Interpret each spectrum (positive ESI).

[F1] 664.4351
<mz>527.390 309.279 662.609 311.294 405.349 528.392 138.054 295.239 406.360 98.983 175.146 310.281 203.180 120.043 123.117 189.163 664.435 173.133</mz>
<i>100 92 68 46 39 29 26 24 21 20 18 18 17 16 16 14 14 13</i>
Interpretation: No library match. No formula scored well. Small ions: 173.133 C13H17+, 123.117 C9H15+. Eluted at 8.9 min.

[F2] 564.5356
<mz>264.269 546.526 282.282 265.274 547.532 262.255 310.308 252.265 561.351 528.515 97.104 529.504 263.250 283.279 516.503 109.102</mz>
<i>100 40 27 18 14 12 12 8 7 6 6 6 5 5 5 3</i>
<ion>"C18H34N+" "C36H68NO2+ loss of H2O" "" "" "" "" "" "" "" "C36H66NO+ loss of 2 H2O" "" "" "" "" "" ""</ion>
Interpretation: C36H70NO3+; most likely C36H69NO3 as [M+H]+. No structure assigned. Likely class: Sphingolipids. A better scan would help confirm this. Estimated probability 0.92. Eluted at 8.9 min.

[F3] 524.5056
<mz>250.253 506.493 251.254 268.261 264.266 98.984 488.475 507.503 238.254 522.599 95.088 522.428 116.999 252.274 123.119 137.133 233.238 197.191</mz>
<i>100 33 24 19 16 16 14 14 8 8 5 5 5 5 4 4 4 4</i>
<ion>"C17H32N+" "C33H64NO2+ loss of H2O" "" "" "" "" "" "" "" "" "" "" "" "" "" "C10H17+" "" ""</ion>
Interpretation: C33H66NO3+; most likely C33H65NO3 as [M+H]+. No structure assigned. A better scan would help confirm this. Estimated probability 0.78. Eluted at 8.5 min.

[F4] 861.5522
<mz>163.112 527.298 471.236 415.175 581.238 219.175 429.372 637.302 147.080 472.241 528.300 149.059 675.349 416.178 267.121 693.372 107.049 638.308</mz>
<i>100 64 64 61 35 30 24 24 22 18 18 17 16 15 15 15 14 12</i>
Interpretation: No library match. No formula scored well. Small ions: 163.112 C11H15O+, 107.049 C7H7O+. Eluted at 7.5 min.

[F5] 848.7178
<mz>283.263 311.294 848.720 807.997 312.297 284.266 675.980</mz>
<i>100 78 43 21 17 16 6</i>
<ion>"C18H35O2+" "C20H39O2+" "C48H98NO10+ precursor" "" "" "" ""</ion>
Interpretation: [M+NH4]+ of C48H94O10; a weak lead is CCCCCCCCCCCCCCCCCC(=O)OCCOCCOCCOCCOCCOCCOCCOC(=O)CCCCCCCCCCCCCCC or something close to it. Likely class: Glycerolipids. Estimated probability 0.53. Eluted at 11.8 min.
Possible structures for C48H94O10 [M+NH4]+ (probability): CCCCCCCCCCCCCCCCCC(=O)OCCOCCOCCOCCOCCOCCOCCOC(=O)CCCCCCCCCCCCCCC (0.43); not listed (0.57)

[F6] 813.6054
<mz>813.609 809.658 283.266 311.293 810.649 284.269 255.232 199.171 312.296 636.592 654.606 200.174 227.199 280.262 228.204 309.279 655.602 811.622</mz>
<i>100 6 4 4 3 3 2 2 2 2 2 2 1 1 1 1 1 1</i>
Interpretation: Ion formula probably C44H86NaO11+. This ion alone may not settle the call. Eluted at 8.3 min.

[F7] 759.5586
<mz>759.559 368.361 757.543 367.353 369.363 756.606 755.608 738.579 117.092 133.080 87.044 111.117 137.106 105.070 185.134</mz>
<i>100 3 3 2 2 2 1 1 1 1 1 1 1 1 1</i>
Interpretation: Ion formula probably C40H80NaO11+. This ion alone may not settle the call. Eluted at 7.5 min.

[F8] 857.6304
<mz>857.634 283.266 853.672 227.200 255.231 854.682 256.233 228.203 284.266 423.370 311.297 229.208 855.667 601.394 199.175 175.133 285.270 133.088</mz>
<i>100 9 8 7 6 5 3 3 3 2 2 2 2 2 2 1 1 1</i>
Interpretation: Ion formula probably C46H90NaO12+. Eluted at 8.2 min.

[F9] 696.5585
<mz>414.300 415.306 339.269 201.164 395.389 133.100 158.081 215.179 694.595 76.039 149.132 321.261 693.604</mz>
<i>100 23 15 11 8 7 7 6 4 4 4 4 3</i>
<ion>"C26H40NO3+" "" "C24H35O+" "C15H21+" "C26H51O2+" "" "C7H12NO3+" "C16H23+" "" "" "" "" ""</ion>
Interpretation: Ion formula probably C44H74NO5+. Estimated probability 0.81. Eluted at 8.3 min.

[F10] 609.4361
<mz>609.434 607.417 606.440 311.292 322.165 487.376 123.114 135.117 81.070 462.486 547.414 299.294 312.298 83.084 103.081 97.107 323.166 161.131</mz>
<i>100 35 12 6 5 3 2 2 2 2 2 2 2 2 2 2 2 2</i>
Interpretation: Ion formula probably C35H61O8+. Eluted at 7.1 min.

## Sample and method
Organism or sample type: Homo sapiens
MS platform: maXis
Study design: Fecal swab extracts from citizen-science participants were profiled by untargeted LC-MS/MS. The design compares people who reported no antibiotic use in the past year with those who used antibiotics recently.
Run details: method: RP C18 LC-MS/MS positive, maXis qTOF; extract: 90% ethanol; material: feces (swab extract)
Project: AMG 500 antibiotics 09222016
